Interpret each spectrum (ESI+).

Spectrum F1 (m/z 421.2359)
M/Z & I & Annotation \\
421.232 & 100 & precursor \\
321.145 & 46 & C12H27NaO6P+ \\
146.985 & 34 & C4H4O4P+ \\
419.185 & 34 &  \\
221.058 & 28 &  \\
85.030 & 21 & C4H5O2+ \\
153.055 & 20 & C8H9O3+ \\
219.139 & 16 & C14H19O2+ \\
200.948 & 14 &  \\
91.053 & 13 &  \\
242.291 & 13 &  \\
124.997 & 13 &  \\
136.070 & 13 &  \\
322.145 & 13 &  \\
92.059 & 12 &  \\
214.093 & 12 &  \\
133.066 & 12 & C9H9O+ \\
245.133 & 12 &  \\
Result: [M+Na]+ of C18H39O7P; best candidate, uncertain: Tri(butoxyethyl)phosphate, CCCCOCCOP(=O)(OCCOCCCC)OCCOCCCC. Confidence 0.56. Elutes at 3.3 min.
Possible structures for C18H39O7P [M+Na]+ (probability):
  Tri(butoxyethyl)phosphate, CCCCOCCOP(=O)(OCCOCCCC)OCCOCCCC (0.56)
  not listed (0.44)

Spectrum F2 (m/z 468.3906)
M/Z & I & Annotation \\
89.063 & 100 &  \\
283.176 & 88 & C12H27O7+ \\
133.088 & 49 &  \\
468.385 & 29 & precursor \\
177.115 & 27 &  \\
451.361 & 23 & C24H51O7+ (NH3 lost) \\
239.156 & 21 &  \\
305.159 & 11 &  \\
86.101 & 10 &  \\
123.086 & 8 &  \\
125.006 & 8 &  \\
117.083 & 8 &  \\
171.120 & 8 &  \\
112.113 & 8 &  \\
75.048 & 8 &  \\
79.055 & 8 & C6H7+ \\
155.008 & 8 &  \\
227.135 & 8 &  \\
Result: Tentative composition C24H54NO7+. Confidence 0.58. Elutes at 3.4 min.

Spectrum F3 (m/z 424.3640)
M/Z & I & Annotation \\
89.061 & 100 &  \\
239.152 & 81 &  \\
133.088 & 44 &  \\
407.341 & 36 & C22H47O6+ (NH3 lost) \\
75.030 & 16 &  \\
123.056 & 12 &  \\
136.081 & 12 &  \\
90.067 & 11 &  \\
177.109 & 11 &  \\
139.024 & 11 & C3H7O6+ \\
93.070 & 10 & C7H9+ \\
125.001 & 10 &  \\
167.055 & 10 & C5H11O6+ \\
273.062 & 10 &  \\
317.099 & 9 &  \\
85.029 & 9 & C4H5O2+ \\
98.985 & 8 &  \\
117.069 & 8 & C9H9+ \\
Result: Tentative composition C22H50NO6+. Confidence 0.58. Elutes at 3.4 min.

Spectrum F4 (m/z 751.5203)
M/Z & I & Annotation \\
751.517 & 100 & precursor \\
184.074 & 55 &  \\
86.098 & 17 & C5H12N+ \\
125.001 & 9 & C2H6O4P+ \\
95.087 & 6 & C7H11+ \\
89.062 & 5 &  \\
185.077 & 5 &  \\
120.083 & 4 &  \\
578.522 & 3 &  \\
81.036 & 3 &  \\
133.087 & 3 &  \\
123.083 & 3 &  \\
748.581 & 3 &  \\
130.075 & 3 &  \\
747.567 & 2 &  \\
116.067 & 2 &  \\
121.069 & 2 &  \\
81.072 & 2 &  \\
Result: Likely formula C38H75N2O10P ([M+H]+, ion C38H76N2O10P+). Confidence 0.74. Elutes at 3.5 min.
Possible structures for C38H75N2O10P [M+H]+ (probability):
  CCCCCCCCCCCCCCCC(=O)OCC(COP(=O)([O-])OCC[N+](C)(C)C)OC(=O)CCCCCCCCNC(C(=O)O)C(C)C (0.41)
  not listed (0.59)

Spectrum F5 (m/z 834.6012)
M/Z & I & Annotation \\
184.075 & 100 &  \\
86.099 & 17 &  \\
125.001 & 15 & C2H6O4P+ \\
185.078 & 5 &  \\
834.601 & 3 & precursor \\
Result: Probably PC 40:6, C48H84NO8P, as [M+H]+. This scan alone may not settle the call. Confidence 0.81. Elutes at 5.7 min.

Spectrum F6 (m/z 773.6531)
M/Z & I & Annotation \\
184.075 & 100 &  \\
86.099 & 17 &  \\
125.001 & 12 & C2H6O4P+ \\
91.056 & 11 & C7H7+ \\
385.274 & 9 &  \\
79.056 & 9 &  \\
628.542 & 9 & C37H75NO4P+ \\
629.546 & 8 &  \\
81.072 & 8 & C6H9+ \\
95.087 & 7 & C7H11+ \\
185.078 & 7 &  \\
93.071 & 7 & C7H9+ \\
105.072 & 6 & C8H9+ \\
133.103 & 5 &  \\
119.088 & 5 &  \\
341.308 & 4 &  \\
131.087 & 4 &  \\
392.291 & 3 &  \\
Result: Likely formula C44H89N2O6P ([M+H]+, ion C44H90N2O6P+). Confidence 0.83. Elutes at 5.8 min.

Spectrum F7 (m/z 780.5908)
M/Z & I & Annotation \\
184.075 & 100 &  \\
86.098 & 31 & C5H12N+ \\
125.002 & 21 &  \\
93.072 & 9 & C7H9+ \\
81.071 & 8 & C6H9+ \\
79.056 & 7 &  \\
91.056 & 7 &  \\
361.276 & 5 & C23H37O3+ \\
105.072 & 4 & C8H9+ \\
95.088 & 4 &  \\
387.288 & 4 &  \\
119.086 & 4 &  \\
385.271 & 3 &  \\
133.103 & 3 &  \\
185.079 & 3 &  \\
693.989 & 3 &  \\
131.086 & 3 &  \\
294.315 & 3 &  \\
Result: Tentative composition C45H83NO7P+. Class: Glycerophospholipids. Confidence 0.88. Elutes at 6.4 min.

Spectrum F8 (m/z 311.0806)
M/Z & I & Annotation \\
156.081 & 100 & C11H10N+ \\
92.051 & 87 &  \\
108.045 & 71 & C6H6NO+ \\
127.052 & 34 & C5H7N2O2+ \\
156.016 & 34 &  \\
141.055 & 28 & C7H9O3+ \\
268.304 & 21 &  \\
173.059 & 15 &  \\
172.085 & 14 &  \\
237.119 & 14 &  \\
116.107 & 14 &  \\
95.089 & 13 &  \\
154.058 & 13 &  \\
142.059 & 12 &  \\
99.051 & 12 &  \\
157.011 & 12 &  \\
223.064 & 12 &  \\
110.040 & 11 &  \\
Result: [M+H]+ of C12H14N4O4S, probably Sulfadimethoxine, COc1cc(NS(=O)(=O)c2ccc(N)cc2)nc(OC)n1. This scan alone may not settle the call. Confidence 0.72. Elutes at 7.5 min.
Possible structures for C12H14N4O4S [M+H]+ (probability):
  Sulfadimethoxine, COc1cc(NS(=O)(=O)c2ccc(N)cc2)nc(OC)n1 (0.72)
  sulphamoprine, COc1cc(OC)nc(NS(=O)(=O)c2ccc(N)cc2)n1 (0.07)
  not listed (0.21)

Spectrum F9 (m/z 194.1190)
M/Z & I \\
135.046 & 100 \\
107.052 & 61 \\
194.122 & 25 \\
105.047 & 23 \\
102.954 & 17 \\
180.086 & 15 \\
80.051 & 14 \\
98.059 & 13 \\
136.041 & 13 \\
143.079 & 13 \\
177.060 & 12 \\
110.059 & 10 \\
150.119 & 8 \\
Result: The ion is C11H16NO2+. This scan alone may not settle the call. Much of the strong signal is not assigned to this ion. Elutes at 8.7 min.

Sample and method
Species: Mus musculus
Acquired on: maXis
Preparation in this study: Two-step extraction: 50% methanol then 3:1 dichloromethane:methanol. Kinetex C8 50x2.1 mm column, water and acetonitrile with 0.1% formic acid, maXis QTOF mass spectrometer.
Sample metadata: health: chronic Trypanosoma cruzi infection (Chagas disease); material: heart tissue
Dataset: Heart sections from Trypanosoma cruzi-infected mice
